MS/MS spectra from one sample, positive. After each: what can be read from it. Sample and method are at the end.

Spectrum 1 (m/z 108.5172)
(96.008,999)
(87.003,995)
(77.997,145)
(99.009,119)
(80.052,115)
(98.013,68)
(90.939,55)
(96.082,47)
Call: Not annotated. Retention 693 s.

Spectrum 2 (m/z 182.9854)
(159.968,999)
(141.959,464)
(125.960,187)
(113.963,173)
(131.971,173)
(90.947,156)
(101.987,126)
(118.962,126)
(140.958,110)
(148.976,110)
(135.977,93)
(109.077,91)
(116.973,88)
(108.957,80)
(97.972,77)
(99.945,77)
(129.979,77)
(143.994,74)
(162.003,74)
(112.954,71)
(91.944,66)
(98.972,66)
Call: Likely inorganic or metal-containing ion. This scan alone may not settle the call. Confidence 0.73. Retention 735 s.

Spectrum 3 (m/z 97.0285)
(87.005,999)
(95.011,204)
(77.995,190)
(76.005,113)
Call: Tentative composition C5H5O2+. This scan alone may not settle the call. Retention 737 s.

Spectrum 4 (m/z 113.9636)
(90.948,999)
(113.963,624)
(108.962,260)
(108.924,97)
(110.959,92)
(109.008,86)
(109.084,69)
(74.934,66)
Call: Probably not a sample metabolite as such: iron adduct ion, FeC2H4NO+. This scan alone may not settle the call. Confidence 0.94. Retention 741 s.

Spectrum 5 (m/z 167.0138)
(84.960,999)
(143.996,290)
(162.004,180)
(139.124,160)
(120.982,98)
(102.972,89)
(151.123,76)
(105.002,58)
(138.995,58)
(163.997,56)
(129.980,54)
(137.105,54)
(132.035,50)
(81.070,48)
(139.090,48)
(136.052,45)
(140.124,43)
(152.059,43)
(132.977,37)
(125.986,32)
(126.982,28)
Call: Likely inorganic or metal-containing ion. This scan alone may not settle the call. Confidence 0.78. Retention 744 s.

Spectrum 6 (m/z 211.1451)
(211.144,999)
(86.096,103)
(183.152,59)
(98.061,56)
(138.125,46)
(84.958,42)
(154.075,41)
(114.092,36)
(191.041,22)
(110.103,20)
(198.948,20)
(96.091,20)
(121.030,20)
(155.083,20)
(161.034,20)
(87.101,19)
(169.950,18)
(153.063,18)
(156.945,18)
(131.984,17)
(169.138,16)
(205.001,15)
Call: Tentatively Cyclo(proline-leucine), CC(C)CC1NC(=O)C2CCCN2C1=O or a related isomer (C11H18N2O2, [M+H]+). Retention 749 s.

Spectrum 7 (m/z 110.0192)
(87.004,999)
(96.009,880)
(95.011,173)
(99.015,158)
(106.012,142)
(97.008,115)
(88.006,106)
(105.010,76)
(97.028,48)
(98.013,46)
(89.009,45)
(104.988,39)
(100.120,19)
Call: Probably not a sample metabolite as such: magnesium adduct ion, MgC2H7O2Na+. This scan alone may not settle the call. Confidence 0.80. Retention 751 s.

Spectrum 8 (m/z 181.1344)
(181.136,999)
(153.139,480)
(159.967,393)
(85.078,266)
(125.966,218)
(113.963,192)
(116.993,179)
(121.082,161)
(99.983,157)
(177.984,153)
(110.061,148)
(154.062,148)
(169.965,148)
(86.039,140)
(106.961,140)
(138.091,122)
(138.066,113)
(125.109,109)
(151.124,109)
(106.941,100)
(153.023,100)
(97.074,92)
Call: Precursor loses CO to 153.139, CH2O to 151.124. Retention 758 s.

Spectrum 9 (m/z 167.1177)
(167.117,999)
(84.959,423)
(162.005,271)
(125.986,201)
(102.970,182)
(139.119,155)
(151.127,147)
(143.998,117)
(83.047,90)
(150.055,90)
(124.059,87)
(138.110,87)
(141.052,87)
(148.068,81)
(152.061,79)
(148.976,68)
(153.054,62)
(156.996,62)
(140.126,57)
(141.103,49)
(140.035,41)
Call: Tentative composition C9H15N2O+. This scan alone may not settle the call. Much of the strong signal is not assigned to this ion. Retention 774 s.

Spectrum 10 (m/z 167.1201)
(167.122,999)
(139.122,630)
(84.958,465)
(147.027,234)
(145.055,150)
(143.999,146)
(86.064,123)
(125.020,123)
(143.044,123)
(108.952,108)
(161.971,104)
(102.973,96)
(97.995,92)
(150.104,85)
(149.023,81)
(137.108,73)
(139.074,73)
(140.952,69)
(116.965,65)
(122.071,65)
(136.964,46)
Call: No confident match or formula. Retention 781 s.

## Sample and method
Organism listed for the study: Homo sapiens
Instrument: maXis
Method: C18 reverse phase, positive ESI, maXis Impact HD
Strain: Phascolarctobacterium sp. 3 1 syn4
Medium: reinforced clostridial medium
Extract: SPE, 100% methanol elution
Setting: anaerobic
Material: culture supernatant
Title: HMP cultures full set
